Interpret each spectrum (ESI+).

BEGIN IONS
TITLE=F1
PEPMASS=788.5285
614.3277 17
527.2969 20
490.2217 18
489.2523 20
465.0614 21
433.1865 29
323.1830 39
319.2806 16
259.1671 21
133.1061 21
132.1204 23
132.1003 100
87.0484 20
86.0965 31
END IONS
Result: Best ion formula, uncertain: C45H74NO10+. RT 514 s.
Peak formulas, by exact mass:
- m/z 86.0965 C5H12N+
- m/z 132.1003 C6H14NO2+
- m/z 259.1671 C17H23O2+
- m/z 319.2806 C18H39O4+
- m/z 323.1830 C18H27O5+
- m/z 433.1865 C23H29O8+
- m/z 527.2969 C31H43O7+

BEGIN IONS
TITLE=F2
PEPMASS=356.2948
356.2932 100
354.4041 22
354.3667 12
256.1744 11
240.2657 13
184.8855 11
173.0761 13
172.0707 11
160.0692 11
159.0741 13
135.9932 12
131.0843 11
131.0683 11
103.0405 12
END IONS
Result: Best ion formula, uncertain: C24H38NO+. A better scan would help confirm this. Some main peaks are unassigned, so the spectrum may be mixed. RT 524 s.

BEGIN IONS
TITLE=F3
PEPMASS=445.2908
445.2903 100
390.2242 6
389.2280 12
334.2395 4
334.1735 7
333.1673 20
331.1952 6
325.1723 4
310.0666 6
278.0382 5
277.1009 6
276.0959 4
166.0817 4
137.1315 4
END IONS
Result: Best ion formula, uncertain: C25H42NaO5+. This ion alone may not settle the call. RT 539 s.

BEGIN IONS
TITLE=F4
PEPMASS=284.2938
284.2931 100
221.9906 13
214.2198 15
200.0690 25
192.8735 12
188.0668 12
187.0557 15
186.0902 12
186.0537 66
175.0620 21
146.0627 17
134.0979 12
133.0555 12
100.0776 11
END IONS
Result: Best ion formula, uncertain: C18H38NO+. A better scan would help confirm this. Some main peaks are unassigned, so the spectrum may be mixed. RT 555 s.

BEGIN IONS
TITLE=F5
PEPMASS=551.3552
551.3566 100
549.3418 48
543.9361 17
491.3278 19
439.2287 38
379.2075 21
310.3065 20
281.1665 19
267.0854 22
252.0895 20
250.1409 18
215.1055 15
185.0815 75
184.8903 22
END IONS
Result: Best ion formula, uncertain: C29H52NaO8+. A better scan would help confirm this. RT 562 s.

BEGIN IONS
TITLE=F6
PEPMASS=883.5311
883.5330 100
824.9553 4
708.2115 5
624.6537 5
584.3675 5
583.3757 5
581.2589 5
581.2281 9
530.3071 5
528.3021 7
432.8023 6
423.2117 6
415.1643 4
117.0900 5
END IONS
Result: A weak lead: PI 36:3, C45H81O13P, [M+Na]+. This ion alone may not settle the call. RT 569 s.
Peak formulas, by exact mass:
- m/z 117.0900 C6H13O2+
- m/z 581.2281 C23H43NaO13P+
- m/z 883.5330 C45H81NaO13P+ (precursor)

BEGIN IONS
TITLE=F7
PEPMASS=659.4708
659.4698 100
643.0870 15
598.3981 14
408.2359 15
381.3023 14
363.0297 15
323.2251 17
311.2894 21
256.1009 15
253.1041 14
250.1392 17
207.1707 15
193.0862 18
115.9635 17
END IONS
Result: Best ion formula, uncertain: C34H68NaO10+. This ion alone may not settle the call. RT 574 s.

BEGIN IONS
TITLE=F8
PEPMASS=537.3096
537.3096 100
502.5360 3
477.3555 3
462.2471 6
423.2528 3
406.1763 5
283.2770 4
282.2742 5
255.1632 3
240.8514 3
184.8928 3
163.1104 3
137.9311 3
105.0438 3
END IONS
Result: Best ion formula, uncertain: C31H47NaO4P+. This ion alone may not settle the call. RT 574 s.

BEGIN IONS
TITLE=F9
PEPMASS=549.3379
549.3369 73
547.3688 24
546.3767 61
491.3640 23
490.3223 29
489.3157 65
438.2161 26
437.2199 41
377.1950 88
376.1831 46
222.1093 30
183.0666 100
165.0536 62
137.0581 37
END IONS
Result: Precursor loses C2H4O2 to 489.3157. RT 576 s.

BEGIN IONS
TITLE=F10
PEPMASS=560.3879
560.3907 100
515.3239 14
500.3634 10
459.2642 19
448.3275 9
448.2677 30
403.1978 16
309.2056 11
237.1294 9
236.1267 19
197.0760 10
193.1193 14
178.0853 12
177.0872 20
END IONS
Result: Best ion formula, uncertain: C31H55NNaO6+. A better scan would help confirm this. RT 576 s.
Peak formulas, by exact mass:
- m/z 177.0872 C9H14NaO2+
- m/z 178.0853 C10H12NO2+
- m/z 193.1193 C10H18NaO2+
- m/z 309.2056 C18H29O4+
- m/z 448.2677 C23H39NNaO6+
- m/z 560.3907 C31H55NNaO6+ (precursor)

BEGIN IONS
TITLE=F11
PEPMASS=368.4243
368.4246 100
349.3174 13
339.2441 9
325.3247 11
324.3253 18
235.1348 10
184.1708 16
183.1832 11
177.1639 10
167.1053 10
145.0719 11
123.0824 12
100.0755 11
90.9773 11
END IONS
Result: Best ion formula, uncertain: C25H54N+. RT 579 s.

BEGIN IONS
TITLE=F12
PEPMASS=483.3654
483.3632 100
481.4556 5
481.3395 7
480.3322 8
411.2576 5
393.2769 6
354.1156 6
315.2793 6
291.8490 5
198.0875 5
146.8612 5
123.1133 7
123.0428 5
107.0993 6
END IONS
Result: Best ion formula, uncertain: C26H52NaO6+. This ion alone may not settle the call. RT 580 s.

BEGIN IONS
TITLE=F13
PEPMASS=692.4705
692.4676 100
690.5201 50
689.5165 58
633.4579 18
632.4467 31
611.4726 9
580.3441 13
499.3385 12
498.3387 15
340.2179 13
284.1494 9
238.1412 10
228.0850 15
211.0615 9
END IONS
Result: Precursor loses C2H4O2 to 632.4467. RT 600 s.

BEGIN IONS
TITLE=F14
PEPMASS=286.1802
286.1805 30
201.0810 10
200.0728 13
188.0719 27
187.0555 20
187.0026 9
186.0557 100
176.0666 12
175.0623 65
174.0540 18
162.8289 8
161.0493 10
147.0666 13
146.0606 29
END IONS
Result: Ion C18H24NO2+, likely [M+H]+ of C18H23NO2; structure open. A better scan would help confirm this. RT 603 s.
Peak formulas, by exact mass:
- m/z 146.0606 C9H8NO+
- m/z 174.0540 C10H8NO2+
- m/z 186.0557 C11H8NO2+
- m/z 286.1805 C18H24NO2+ (precursor)
Structure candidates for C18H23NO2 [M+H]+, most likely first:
- 1-hydroxy-2-(non-1-en-1-yl)quinolin-4-one, CCCCCCCC=Cc1cc(=O)c2ccccc2n1O: 12%
- other: 88%

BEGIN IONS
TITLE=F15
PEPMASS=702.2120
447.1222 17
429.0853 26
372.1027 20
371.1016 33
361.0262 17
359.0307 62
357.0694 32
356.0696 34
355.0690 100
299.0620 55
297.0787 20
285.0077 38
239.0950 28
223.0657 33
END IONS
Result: Likely siloxane background ion. RT 607 s.

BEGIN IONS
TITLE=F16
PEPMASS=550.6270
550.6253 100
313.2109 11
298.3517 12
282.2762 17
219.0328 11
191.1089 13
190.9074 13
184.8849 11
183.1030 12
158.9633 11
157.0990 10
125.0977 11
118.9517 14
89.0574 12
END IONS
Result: Best ion formula, uncertain: C38H80N+. A better scan would help confirm this. Some main peaks are unassigned, so the spectrum may be mixed. RT 616 s.

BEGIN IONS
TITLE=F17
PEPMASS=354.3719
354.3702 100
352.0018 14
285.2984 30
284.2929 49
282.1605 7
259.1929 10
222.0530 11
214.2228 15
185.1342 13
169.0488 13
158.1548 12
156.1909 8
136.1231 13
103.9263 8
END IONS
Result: Ion C23H48NO+, likely [M+H]+ of C23H47NO; structure open. RT 617 s.

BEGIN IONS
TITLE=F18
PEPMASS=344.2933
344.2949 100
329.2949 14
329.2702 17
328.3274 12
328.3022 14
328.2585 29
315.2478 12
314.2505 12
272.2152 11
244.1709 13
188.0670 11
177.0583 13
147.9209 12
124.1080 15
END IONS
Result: Best ion formula, uncertain: C23H38NO+. A better scan would help confirm this. RT 619 s.

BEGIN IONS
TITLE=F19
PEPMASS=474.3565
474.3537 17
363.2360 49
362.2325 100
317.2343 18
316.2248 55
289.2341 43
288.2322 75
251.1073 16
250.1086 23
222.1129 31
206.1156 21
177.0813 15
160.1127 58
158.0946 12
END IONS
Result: Best ion formula, uncertain: C29H48NO4+. Class: Piperidines. RT 621 s.
Peak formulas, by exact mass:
- m/z 158.0946 C11H12N+
- m/z 160.1127 C11H14N+
- m/z 206.1156 C12H16NO2+
- m/z 222.1129 C12H16NO3+
- m/z 250.1086 C13H16NO4+
- m/z 251.1073 C17H15O2+
- m/z 288.2322 C19H30NO+
- m/z 289.2341 C16H33O4+
- m/z 316.2248 C20H30NO2+
- m/z 362.2325 C21H32NO4+
- m/z 474.3537 C29H48NO4+ (precursor)

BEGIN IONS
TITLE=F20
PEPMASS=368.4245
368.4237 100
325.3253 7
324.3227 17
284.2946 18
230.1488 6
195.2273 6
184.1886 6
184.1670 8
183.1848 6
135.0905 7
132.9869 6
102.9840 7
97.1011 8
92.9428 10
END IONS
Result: Composition C25H54N+; not identified further. A better scan would help confirm this. RT 623 s.

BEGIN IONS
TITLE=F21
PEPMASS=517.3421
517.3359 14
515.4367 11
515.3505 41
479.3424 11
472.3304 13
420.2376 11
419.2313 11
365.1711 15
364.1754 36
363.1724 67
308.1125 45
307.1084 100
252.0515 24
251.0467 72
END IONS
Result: Ion C31H50O4P+, likely [M+H]+ of C31H49O4P; structure open. Class: Organic phosphoric acids and derivatives. A better scan would help confirm this. RT 624 s.
Peak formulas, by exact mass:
- m/z 307.1084 C16H20O4P+
- m/z 363.1724 C20H28O4P+
- m/z 419.2313 C24H36O4P+
Structure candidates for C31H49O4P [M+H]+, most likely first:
- CC(C)OP(=O)(Oc1ccc(C(C)(C)C)cc1C(C)(C)C)Oc1ccc(C(C)(C)C)cc1C(C)(C)C (in silico): 11%
- CCCOP(=O)(Oc1ccc(C(C)(C)C)cc1C(C)(C)C)Oc1ccc(C(C)(C)C)cc1C(C)(C)C (in silico): 5%
- other: 84%

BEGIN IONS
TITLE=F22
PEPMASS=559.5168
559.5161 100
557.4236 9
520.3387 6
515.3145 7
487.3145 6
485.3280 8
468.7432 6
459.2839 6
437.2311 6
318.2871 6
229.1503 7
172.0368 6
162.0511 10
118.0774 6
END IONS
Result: Composition C34H68N2NaO2+; not identified further. This ion alone may not settle the call. RT 631 s.

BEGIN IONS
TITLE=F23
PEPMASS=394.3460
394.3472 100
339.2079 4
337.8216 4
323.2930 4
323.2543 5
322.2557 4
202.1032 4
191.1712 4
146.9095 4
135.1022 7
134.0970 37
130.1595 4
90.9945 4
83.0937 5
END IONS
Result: [M+H]+ of C28H43N; a weak lead is DODPA, CC(C)(C)CC(C)(C)c1ccc(Nc2ccc(C(C)(C)CC(C)(C)C)cc2)cc1 or something close to it. Class: Benzene and substituted derivatives. RT 634 s.
Peak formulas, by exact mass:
- m/z 130.1595 C8H20N+
- m/z 134.0970 C9H12N+
- m/z 394.3472 C28H44N+ (precursor)
Structure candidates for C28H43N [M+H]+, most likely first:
- DODPA, CC(C)(C)CC(C)(C)c1ccc(Nc2ccc(C(C)(C)CC(C)(C)C)cc2)cc1: 20%
- other: 80%

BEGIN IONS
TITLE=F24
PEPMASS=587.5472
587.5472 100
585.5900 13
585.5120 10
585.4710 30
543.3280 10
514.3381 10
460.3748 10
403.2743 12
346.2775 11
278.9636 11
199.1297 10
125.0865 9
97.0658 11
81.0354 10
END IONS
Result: Best ion formula, uncertain: C36H72N2NaO2+. This ion alone may not settle the call. RT 638 s.

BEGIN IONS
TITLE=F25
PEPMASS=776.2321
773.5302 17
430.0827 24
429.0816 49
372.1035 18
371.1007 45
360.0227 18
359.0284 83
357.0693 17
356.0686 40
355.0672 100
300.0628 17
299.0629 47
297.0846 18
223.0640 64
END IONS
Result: Likely siloxane background ion. A better scan would help confirm this. RT 641 s.

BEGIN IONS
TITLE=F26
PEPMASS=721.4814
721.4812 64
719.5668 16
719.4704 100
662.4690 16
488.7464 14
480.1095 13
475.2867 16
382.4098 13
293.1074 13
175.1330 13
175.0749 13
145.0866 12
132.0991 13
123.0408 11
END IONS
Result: Best ion formula, uncertain: C39H71NaO8P+. This ion alone may not settle the call. Some main peaks are unassigned, so the spectrum may be mixed. RT 642 s.

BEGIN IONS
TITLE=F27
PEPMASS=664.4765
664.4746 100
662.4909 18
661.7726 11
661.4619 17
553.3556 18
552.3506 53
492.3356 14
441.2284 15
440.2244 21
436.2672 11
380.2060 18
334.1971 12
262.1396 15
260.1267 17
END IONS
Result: No annotation. RT 644 s.

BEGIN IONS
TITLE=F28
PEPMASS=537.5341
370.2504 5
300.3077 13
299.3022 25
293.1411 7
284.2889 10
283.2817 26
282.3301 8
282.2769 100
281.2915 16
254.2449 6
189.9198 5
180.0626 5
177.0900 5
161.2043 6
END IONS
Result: Best ion formula, uncertain: C34H69N2O2+. A better scan would help confirm this. RT 645 s.
Peak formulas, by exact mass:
- m/z 254.2449 C16H32NO+
- m/z 282.2769 C18H36NO+
- m/z 299.3022 C18H39N2O+
Structure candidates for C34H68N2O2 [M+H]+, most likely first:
- N-[2-(hexadecanoylamino)ethyl]hexadecanamide, CCCCCCCCCCCCCCCC(=O)NCCNC(=O)CCCCCCCCCCCCCCC: 22%
- 2-hexyl-N-[2-(2-hexyldecanoylamino)ethyl]decanamide, CCCCCCCCC(CCCCCC)C(=O)NCCNC(=O)C(CCCCCC)CCCCCCCC: 3%
- other: 75%

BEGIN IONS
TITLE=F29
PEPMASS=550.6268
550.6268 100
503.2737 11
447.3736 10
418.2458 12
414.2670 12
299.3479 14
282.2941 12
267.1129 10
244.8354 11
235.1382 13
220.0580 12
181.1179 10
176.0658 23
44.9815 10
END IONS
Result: Best ion formula, uncertain: C38H80N+. A better scan would help confirm this. Some main peaks are unassigned, so the spectrum may be mixed. RT 648 s.

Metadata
Study organism: Homo sapiens
Mass spectrometer: maXis
Preparation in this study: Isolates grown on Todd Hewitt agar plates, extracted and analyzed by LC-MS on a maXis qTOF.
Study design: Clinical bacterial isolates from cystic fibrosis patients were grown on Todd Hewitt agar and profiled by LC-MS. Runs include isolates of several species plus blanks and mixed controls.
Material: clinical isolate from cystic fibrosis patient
Medium: Todd Hewitt agar
Data set: CF Strains Todd Hewitt Agar
